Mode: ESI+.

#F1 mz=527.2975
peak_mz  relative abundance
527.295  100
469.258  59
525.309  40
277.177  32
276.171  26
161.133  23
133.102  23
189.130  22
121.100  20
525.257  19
Best ion formula, uncertain: C29H44NaO7+. Observed at 4.8 min.

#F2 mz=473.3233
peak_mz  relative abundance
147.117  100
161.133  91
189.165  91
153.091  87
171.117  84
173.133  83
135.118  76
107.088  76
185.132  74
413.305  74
Best ion formula, uncertain: C29H45O5+. A better scan would help confirm this. Observed at 4.6 min.
Chance of each structure for C29H44O5 [M+H]+: Hecogenin acetate, CC(=O)OC1CCC2(C)C(CCC3C2CC(=O)C2(C)C3CC3OC4(CCC(C)CO4)C(C)C32)C1: 0.22; not listed: 0.78
Annotated peaks: m/z 413.305 C27H41O3+ loss of C2H4O2; m/z 185.132 C14H17+; m/z 173.133 C13H17+; m/z 171.117 C13H15+; m/z 161.133 C12H17+; m/z 153.091 C9H13O2+

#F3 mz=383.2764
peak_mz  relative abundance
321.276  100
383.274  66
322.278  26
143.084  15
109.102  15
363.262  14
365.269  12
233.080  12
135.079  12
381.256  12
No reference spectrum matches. No formula scored well. By mass alone: 109.102 C8H13+. Observed at 4.6 min.

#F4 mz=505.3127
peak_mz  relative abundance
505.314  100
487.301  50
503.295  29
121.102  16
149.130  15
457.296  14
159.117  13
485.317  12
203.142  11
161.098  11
Best ion formula, uncertain: C27H46NaO7+. Observed at 5.2 min.

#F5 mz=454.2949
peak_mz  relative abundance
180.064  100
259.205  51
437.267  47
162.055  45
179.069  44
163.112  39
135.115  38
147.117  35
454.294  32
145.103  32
Best ion formula, uncertain: C28H40NO4+. A better scan would help confirm this. Observed at 5.2 min.

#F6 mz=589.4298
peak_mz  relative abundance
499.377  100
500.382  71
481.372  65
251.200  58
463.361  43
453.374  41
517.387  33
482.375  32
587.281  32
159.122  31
Best ion formula, uncertain: C32H61O9+. Observed at 5.2 min.

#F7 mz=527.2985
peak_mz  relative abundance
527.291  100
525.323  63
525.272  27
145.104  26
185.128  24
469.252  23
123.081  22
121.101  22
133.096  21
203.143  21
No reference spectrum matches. No formula scored well. Observed at 5.1 min.

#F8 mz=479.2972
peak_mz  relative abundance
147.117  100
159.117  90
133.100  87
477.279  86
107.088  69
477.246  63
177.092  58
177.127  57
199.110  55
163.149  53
Best ion formula, uncertain: C25H44NaO7+. Observed at 4.5 min.
Annotated peaks: m/z 177.127 C12H17O+; m/z 163.149 C12H19+; m/z 159.117 C12H15+

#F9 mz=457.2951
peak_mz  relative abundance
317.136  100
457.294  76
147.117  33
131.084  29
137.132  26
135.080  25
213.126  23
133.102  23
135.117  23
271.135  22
Best ion formula, uncertain: C28H41O5+. Observed at 4.9 min.

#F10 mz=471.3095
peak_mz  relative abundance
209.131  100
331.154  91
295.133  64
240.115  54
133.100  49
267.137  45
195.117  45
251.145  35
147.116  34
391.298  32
The ion is C29H43O5+. A better scan would help confirm this. Observed at 5.1 min.
Annotated peaks: m/z 391.298 C28H39O+ loss of CH4O4; m/z 331.154 C19H23O5+ loss of C10H20; m/z 267.137 C18H19O2+; m/z 240.115 C16H16O2+•; m/z 209.131 C16H17+; m/z 195.117 C15H15+

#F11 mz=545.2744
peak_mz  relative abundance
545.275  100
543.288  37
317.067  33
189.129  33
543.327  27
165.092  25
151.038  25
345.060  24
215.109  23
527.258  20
The ion is C30H41O9+. A better scan would help confirm this. Observed at 4.4 min.

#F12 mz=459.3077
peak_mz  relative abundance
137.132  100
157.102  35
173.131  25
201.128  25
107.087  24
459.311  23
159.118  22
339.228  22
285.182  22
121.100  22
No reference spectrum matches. No formula scored well. By mass alone: 157.102 C12H13+, 137.132 C10H17+. Observed at 4.7 min.

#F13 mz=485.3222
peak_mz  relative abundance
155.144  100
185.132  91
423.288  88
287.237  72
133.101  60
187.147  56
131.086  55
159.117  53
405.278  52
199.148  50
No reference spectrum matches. No formula scored well. By mass alone: 159.117 C12H15+, 131.086 C10H11+. Observed at 4.7 min.

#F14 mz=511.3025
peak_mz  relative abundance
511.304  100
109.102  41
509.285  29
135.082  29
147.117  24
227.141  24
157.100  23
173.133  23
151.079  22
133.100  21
Best ion formula, uncertain: C29H44NaO6+. Observed at 5.1 min.

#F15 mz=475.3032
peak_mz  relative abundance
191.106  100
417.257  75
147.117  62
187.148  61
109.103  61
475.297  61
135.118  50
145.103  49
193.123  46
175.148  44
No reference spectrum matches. No formula scored well. Observed at 5.1 min.

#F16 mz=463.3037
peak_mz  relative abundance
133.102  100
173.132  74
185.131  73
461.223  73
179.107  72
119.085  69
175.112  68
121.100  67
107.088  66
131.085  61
Best ion formula, uncertain: C27H43O6+. Observed at 4.4 min.

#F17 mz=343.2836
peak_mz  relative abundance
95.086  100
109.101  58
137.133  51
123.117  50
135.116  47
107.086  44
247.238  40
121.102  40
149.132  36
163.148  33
C20H39O4+; most likely C20H38O4 as [M+H]+. No structure assigned. Observed at 4.5 min.
Annotated peaks: m/z 163.148 C12H19+ loss of C8H20O4; m/z 149.132 C11H17+ loss of C9H22O4; m/z 137.133 C10H17+; m/z 123.117 C9H15+; m/z 109.101 C8H13+; m/z 107.086 C8H11+; m/z 95.086 C7H11+

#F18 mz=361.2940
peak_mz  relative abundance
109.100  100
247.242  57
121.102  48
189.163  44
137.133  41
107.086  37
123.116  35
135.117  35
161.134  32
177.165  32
The ion is C20H41O5+. This ion alone may not settle the call. Observed at 4.6 min.

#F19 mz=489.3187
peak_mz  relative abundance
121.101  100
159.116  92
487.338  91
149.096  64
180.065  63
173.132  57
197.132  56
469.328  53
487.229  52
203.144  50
Best ion formula, uncertain: C29H45O6+. This ion alone may not settle the call. Observed at 4.5 min.

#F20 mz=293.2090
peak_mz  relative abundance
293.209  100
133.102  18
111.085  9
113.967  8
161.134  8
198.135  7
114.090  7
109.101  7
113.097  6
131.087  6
The ion is C18H29O3+. A better scan would help confirm this. Observed at 5.2 min.

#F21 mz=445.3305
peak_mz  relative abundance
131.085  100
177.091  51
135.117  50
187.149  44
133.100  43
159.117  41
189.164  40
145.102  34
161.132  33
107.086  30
Likely CCC=CCC=CCC=CCC=CCC=CCCCC(=O)OC(CCCCC)CC(=O)O or a close isomer (C28H44O4, [M+H]+). Observed at 4.9 min.
Chance of each structure for C28H44O4 [M+H]+: CCC=CCC=CCC=CCC=CCC=CCCCC(=O)OC(CCCCC)CC(=O)O: 0.14; CCC=CCC=CCC=CCC=CCC=CCCCCCC(=O)OC(CCC)CC(=O)O: 0.13; not listed: 0.73
Annotated peaks: m/z 189.164 C14H21+; m/z 187.149 C14H19+; m/z 177.091 C11H13O2+; m/z 161.132 C12H17+; m/z 159.117 C12H15+; m/z 131.085 C10H11+; m/z 107.086 C8H11+

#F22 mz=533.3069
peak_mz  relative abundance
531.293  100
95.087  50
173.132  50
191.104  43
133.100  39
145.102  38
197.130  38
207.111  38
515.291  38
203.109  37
Best ion formula, uncertain: C28H46NaO8+. Observed at 4.7 min.

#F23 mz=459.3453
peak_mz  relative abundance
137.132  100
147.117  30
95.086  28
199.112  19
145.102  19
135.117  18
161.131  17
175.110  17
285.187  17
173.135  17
Best ion formula, uncertain: C29H47O4+. Observed at 4.7 min.
Annotated peaks: m/z 199.112 C14H15O+; m/z 137.132 C10H17+; m/z 95.086 C7H11+

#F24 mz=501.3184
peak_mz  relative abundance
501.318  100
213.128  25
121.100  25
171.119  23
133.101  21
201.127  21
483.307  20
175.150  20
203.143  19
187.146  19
Best ion formula, uncertain: C30H45O6+. A better scan would help confirm this. Observed at 5.1 min.

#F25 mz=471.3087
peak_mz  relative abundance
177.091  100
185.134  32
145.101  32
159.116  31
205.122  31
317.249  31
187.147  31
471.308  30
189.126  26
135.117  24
Best ion formula, uncertain: C29H43O5+. A better scan would help confirm this. Observed at 4.4 min.
Annotated peaks: m/z 471.308 precursor; m/z 205.122 C13H17O2+; m/z 189.126 C13H17O+; m/z 177.091 C11H13O2+; m/z 159.116 C12H15+

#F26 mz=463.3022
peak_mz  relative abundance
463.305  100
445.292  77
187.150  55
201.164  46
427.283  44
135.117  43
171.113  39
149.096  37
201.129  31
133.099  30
Best ion formula, uncertain: C25H44NaO6+. Observed at 5.1 min.
Annotated peaks: m/z 463.305 precursor; m/z 445.292 C25H42NaO5+ loss of H2O; m/z 201.164 C15H21+; m/z 149.096 C10H13O+

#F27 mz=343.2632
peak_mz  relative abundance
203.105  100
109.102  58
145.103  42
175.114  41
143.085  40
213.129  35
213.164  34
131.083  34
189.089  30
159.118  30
Best ion formula, uncertain: C23H35O2+. Observed at 4.5 min.

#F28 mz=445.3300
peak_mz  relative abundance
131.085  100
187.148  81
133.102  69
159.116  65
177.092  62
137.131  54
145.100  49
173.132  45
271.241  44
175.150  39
Tentatively CCC=CCC=CCC=CCC=CCC=CCCCC(=O)OC(CCCCC)CC(=O)O or a related isomer (C28H44O4, [M+H]+). Observed at 4.5 min.
Chance of each structure for C28H44O4 [M+H]+: CCC=CCC=CCC=CCC=CCC=CCCCC(=O)OC(CCCCC)CC(=O)O: 0.13; CCC=CCC=CCC=CCC=CCC=CCCCCCC(=O)OC(CCC)CC(=O)O: 0.13; not listed: 0.74
Annotated peaks: m/z 271.241 C20H31+ loss of C8H14O4; m/z 187.148 C14H19+; m/z 173.132 C13H17+; m/z 159.116 C12H15+; m/z 131.085 C10H11+

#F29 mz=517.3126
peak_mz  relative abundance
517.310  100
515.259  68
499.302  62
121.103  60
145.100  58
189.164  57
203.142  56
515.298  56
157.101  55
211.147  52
Best ion formula, uncertain: C28H46NaO7+. Observed at 4.7 min.
Annotated peaks: m/z 517.310 precursor; m/z 499.302 C28H44NaO6+ loss of H2O; m/z 211.147 C16H19+; m/z 203.142 C14H19O+; m/z 189.164 C14H21+; m/z 157.101 C12H13+

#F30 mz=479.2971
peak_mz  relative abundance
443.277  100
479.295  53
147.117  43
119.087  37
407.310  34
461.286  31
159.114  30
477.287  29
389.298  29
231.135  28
Best ion formula, uncertain: C25H44NaO7+. Observed at 5.0 min.
Annotated peaks: m/z 479.295 precursor; m/z 461.286 C25H42NaO6+ loss of H2O; m/z 231.135 C13H20NaO2+

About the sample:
Organism: Atta texana
MS platform: maXis
Run details: extract: dichloromethane-methanol (2:1); setting: fungus garden layer D; material: fungus garden; method: C18 reversed phase LC, maXis Q-TOF, ESI positive
Dataset: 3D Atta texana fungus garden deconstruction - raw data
